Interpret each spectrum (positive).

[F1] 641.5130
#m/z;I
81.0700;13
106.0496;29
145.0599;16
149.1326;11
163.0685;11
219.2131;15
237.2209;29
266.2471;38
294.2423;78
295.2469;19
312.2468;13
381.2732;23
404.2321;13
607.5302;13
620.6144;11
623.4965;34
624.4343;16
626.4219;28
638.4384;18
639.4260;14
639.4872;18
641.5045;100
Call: By mass alone: 149.1326 C11H17+, 145.0599 C5H9N2O3+, 106.0496 C3H8NO3+, 81.0700 C6H9+. Observed at 12.8 min.

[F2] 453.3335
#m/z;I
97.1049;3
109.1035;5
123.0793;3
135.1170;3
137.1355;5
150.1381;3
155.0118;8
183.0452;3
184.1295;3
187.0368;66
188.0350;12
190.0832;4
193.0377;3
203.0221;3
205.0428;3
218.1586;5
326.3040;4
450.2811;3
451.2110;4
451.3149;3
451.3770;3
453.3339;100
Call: Ion formula probably C28H46NaO3+. This ion alone may not settle the call. Observed at 12.8 min.
Peak assignments: 123.0793 = C8H11O+ | 135.1170 = C10H15+ | 187.0368 = C9H8NaO3+ | 453.3339 = C28H46NaO3+ precursor

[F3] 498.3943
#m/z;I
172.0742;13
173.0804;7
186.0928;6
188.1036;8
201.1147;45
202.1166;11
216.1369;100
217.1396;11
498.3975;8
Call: Ion formula probably C32H52NO3+. This scan alone may not settle the call. Observed at 12.9 min.
Peak assignments: 172.0742 = C11H10NO+ | 201.1147 = C13H15NO+• | 216.1369 = C14H18NO+ | 498.3975 = C32H52NO3+ precursor

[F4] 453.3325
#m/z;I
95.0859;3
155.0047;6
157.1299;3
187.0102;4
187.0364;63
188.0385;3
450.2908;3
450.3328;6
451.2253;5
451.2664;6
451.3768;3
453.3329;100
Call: Ion formula probably C28H46NaO3+. This ion alone may not settle the call. Observed at 12.9 min.
Peak assignments: 95.0859 = C7H11+ | 187.0364 = C9H8NaO3+ | 453.3329 = C28H46NaO3+ precursor

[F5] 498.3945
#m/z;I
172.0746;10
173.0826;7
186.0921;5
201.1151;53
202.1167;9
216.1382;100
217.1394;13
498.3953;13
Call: Ion formula probably C32H52NO3+. This scan alone may not settle the call. Observed at 12.9 min.
Peak assignments: 172.0746 = C11H10NO+ | 201.1151 = C13H15NO+• | 216.1382 = C14H18NO+ | 498.3953 = C32H52NO3+ precursor

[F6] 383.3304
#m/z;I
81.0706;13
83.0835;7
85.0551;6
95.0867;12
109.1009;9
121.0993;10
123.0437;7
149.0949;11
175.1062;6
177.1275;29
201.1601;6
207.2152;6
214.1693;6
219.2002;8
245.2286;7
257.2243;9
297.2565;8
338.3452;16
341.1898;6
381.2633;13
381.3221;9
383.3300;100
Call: Ion formula probably C27H43O+. Observed at 12.9 min.

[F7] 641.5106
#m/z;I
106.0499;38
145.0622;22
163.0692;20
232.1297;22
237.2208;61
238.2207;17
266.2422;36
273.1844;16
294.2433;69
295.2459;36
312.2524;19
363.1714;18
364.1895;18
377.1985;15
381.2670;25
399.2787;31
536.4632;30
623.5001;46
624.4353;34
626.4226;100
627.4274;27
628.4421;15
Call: Ion formula probably C36H69N2O7+. Observed at 12.9 min.

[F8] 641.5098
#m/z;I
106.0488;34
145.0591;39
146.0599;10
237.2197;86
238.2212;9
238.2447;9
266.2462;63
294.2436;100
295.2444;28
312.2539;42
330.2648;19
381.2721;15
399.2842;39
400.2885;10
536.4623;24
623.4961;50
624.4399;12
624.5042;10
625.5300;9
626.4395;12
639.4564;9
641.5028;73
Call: By mass alone: 106.0488 C3H8NO3+. Observed at 12.9 min.

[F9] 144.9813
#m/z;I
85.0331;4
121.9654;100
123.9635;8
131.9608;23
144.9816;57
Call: Likely inorganic or metal-containing ion. Observed at 12.9 min.

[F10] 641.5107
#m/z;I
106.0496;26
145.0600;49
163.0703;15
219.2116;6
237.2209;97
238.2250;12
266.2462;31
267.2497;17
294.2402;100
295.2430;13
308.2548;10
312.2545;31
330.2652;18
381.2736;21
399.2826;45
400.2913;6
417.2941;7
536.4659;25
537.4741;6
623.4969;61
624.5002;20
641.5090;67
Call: The ion is C36H69N2O7+. Class: Carboxylic acids and derivatives. Observed at 12.9 min.
Peak assignments: 106.0496 = C3H8NO3+ | 145.0600 = C5H9N2O3+ | 163.0703 = C5H11N2O4+ | 237.2209 = C16H29O+ | 266.2462 = C17H32NO+ | 312.2545 = C21H32N2+• | 330.2652 = C21H34N2O+• | 381.2736 = C21H37N2O4+ | 399.2826 = C21H39N2O5+ | 417.2941 = C21H41N2O6+ | 536.4659 = C33H62NO4+ | 623.4969 = C36H67N2O6+ (loss of H2O) | 641.5090 = C36H69N2O7+ precursor

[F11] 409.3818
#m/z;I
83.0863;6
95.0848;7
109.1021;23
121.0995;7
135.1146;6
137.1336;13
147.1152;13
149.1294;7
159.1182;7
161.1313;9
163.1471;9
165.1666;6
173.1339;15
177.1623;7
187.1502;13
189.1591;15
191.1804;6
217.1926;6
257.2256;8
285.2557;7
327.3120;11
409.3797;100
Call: Ion formula probably C30H49+. Observed at 12.9 min.

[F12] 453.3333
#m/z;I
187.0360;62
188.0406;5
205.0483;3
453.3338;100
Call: Ion formula probably C28H46NaO3+. Observed at 12.9 min.
Ranked candidates for C28H46O3 [M+Na]+: Cc1c(O)cc2c(c1C=O)OC(C)(CCCC(C)CCCC(C)CCCC(C)C)CC2: 0.11 | Cc1cc(O)c(C=O)c2c1OC(C)(CCCC(C)CCCC(C)CCCC(C)C)CC2: 0.10 | CC(=O)c1c(O)ccc2c1OC(C)(CCCC(C)CCCC(C)CCCC(C)C)CC2: 0.06 | CC(=O)c1cc2c(cc1O)OC(C)(CCCC(C)CCCC(C)CCCC(C)C)CC2: 0.04 | none of these: 0.69
Peak assignments: 187.0360 = C9H8NaO3+ | 453.3338 = C28H46NaO3+ precursor

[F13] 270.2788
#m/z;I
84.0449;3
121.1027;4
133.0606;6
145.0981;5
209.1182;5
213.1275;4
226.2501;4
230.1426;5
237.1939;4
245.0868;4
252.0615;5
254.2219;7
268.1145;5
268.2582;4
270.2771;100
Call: Ion formula probably C17H36NO+. This scan alone may not settle the call. Observed at 12.9 min.

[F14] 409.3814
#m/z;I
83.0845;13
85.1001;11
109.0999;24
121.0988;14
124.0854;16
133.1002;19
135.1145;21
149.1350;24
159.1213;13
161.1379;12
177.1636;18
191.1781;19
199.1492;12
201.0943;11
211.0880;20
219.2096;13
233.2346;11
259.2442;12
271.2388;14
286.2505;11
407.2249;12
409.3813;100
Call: The ion is C30H49+. This scan alone may not settle the call. Observed at 12.9 min.

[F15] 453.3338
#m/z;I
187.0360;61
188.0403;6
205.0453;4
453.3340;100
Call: Ion formula probably C28H46NaO3+. Observed at 12.9 min.
Ranked candidates for C28H46O3 [M+Na]+: Cc1c(O)cc2c(c1C=O)OC(C)(CCCC(C)CCCC(C)CCCC(C)C)CC2: 0.11 | Cc1cc(O)c(C=O)c2c1OC(C)(CCCC(C)CCCC(C)CCCC(C)C)CC2: 0.10 | CC(=O)c1c(O)ccc2c1OC(C)(CCCC(C)CCCC(C)CCCC(C)C)CC2: 0.06 | CC(=O)c1cc2c(cc1O)OC(C)(CCCC(C)CCCC(C)CCCC(C)C)CC2: 0.04 | none of these: 0.69
Peak assignments: 187.0360 = C9H8NaO3+ | 453.3340 = C28H46NaO3+ precursor

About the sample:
Species: Mus musculus
Acquired on: maXis
Sample metadata: health: autism spectrum disorder model
Dataset: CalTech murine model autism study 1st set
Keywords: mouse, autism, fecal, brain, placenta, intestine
